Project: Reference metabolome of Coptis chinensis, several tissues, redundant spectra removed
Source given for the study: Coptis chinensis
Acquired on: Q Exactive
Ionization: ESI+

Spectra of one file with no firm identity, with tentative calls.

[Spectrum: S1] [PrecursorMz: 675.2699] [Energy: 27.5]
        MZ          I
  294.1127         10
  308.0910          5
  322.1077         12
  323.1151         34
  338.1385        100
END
Possibly a dimer of the ion at 338.1385. Ranked ion formulas (unconfirmed): C40H39N2O8+ (score 0.20, explains 100%).

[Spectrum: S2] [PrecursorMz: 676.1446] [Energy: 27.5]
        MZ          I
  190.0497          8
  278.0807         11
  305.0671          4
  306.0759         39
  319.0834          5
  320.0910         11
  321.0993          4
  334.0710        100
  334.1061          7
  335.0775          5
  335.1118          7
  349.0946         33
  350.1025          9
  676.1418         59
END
Ranked ion formulas (unconfirmed): C37H26NO12+ (score 0.34, explains 98%).

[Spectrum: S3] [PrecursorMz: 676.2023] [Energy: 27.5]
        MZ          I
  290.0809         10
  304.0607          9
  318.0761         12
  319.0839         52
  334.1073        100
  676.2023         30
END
Ranked ion formulas (unconfirmed): C35H34NO13+ (score 0.54, explains 100%).

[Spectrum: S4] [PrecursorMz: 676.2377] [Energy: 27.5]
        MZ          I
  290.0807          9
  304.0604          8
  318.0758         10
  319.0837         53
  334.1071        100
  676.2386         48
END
Ranked ion formulas (unconfirmed): C36H38NO12+ (score 0.32, explains 100%).

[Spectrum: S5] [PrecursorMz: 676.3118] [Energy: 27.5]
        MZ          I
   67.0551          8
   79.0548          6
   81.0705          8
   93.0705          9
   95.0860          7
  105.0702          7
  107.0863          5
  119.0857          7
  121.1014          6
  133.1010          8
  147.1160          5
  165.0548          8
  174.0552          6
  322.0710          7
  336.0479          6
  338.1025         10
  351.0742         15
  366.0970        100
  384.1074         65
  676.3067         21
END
Low-mass fragments fit 133.1010 C10H13+, 93.0705 C7H9+, 81.0705 C6H9+. Ranked ion formulas (unconfirmed): C38H46NO10+ (score 0.38, explains 93%).

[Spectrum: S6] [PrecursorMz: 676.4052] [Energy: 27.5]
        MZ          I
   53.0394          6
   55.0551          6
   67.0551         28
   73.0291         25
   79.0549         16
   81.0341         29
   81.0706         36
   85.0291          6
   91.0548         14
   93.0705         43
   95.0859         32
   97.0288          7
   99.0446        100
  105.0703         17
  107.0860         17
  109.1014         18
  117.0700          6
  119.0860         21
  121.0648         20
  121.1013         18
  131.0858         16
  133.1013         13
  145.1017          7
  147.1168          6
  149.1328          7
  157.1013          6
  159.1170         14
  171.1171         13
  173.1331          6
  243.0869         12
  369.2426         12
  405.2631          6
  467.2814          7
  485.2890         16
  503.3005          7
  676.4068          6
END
Best ion formula, uncertain: C37H58NO10+.

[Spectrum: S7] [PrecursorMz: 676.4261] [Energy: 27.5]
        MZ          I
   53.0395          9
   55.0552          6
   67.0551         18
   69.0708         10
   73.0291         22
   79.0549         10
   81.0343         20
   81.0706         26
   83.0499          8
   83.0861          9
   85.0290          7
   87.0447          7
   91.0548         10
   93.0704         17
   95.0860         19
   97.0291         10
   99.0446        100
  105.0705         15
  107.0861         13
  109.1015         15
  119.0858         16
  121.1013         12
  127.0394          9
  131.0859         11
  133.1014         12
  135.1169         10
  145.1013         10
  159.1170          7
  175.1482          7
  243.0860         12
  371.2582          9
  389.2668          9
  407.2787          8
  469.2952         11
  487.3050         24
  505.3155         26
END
Best ion formula, uncertain: C34H62NO12+.

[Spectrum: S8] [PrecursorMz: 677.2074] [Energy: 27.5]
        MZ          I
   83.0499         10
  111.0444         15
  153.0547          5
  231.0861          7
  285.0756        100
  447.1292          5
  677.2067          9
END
[M+H]+ of C32H36O16; a weak lead is COc1ccc(-c2cc(=O)c3c(O)cc(OC4OC(COC5OC(C)C(OC(C)=O)C(O)C5OC(C)=O)C(O)C(O)C4O)cc3o2)cc1 or something close to it.

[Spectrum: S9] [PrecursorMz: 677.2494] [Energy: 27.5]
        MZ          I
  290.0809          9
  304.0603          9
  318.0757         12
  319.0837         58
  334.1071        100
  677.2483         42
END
Ranked ion formulas (unconfirmed): C39H37N2O9+ (score 0.22, explains 97%).

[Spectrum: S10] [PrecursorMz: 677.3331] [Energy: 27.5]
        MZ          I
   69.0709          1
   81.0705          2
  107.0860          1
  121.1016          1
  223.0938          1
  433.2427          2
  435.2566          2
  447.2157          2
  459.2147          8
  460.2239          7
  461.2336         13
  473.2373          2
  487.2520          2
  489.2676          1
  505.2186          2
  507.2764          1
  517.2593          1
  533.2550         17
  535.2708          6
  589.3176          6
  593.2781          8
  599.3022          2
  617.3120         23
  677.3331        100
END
Precursor loses C2H4O2 to 617.3120. Low-mass fragments fit 121.1016 C9H13+, 107.0860 C8H11+, 81.0705 C6H9+.

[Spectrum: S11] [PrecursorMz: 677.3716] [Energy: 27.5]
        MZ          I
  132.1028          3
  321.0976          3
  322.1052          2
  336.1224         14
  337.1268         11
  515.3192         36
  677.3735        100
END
Precursor loses C6H10O5 to 515.3192. Best ion formula, uncertain: C31H58NaO14+.

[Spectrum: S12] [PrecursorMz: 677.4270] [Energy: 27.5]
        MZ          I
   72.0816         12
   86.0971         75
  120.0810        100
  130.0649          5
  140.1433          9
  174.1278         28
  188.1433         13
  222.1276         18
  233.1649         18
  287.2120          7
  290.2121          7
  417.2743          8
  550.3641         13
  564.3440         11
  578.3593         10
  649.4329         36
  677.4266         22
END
Precursor loses CO to 649.4329. Best ion formula, uncertain: C39H57N4O6+.
Ranked candidates for C39H56N4O6 [M+H]+: CC(C)CNC(=O)CC(O)C(CC1CCCCC1)NC(=O)C(CC(C)C)NC(=O)C(Cc1ccccc1)NC(=O)C1Cc2ccccc2O1 7%; CCCCCCC1CC(=O)NC(CC(C)C)C(=O)NC(Cc2ccccc2)C(=O)NC(CC(C)C)C(=O)NC(Cc2ccccc2)C(=O)O1 (in silico) 4%; not listed 89%

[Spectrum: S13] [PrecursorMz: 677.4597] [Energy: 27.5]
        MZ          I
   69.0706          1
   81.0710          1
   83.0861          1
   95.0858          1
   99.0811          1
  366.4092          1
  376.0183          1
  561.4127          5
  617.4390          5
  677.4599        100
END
Precursor loses C2H4O2 to 617.4390. Best ion formula, uncertain: C37H66NaO9+.
Ranked candidates for C37H66O9 [M+Na]+: Donnaienin c, CCCCCCCCCCCCC(O)C1CCC(C(O)CCCCC(O)CCCCCC(CC2=CC(C)(O)OC2=O)OC(C)=O)O1 20%; not listed 80%

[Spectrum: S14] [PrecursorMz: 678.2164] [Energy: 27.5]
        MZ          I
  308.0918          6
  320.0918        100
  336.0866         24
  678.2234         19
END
Ranked ion formulas (unconfirmed): C28H41NO16P+ (score 0.25, explains 100%).

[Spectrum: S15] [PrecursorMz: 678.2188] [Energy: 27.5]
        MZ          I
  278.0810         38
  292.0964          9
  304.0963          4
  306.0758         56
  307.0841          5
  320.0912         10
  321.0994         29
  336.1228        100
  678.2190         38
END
Ranked ion formulas (unconfirmed): C35H36NO13+ (score 0.49, explains 100%).
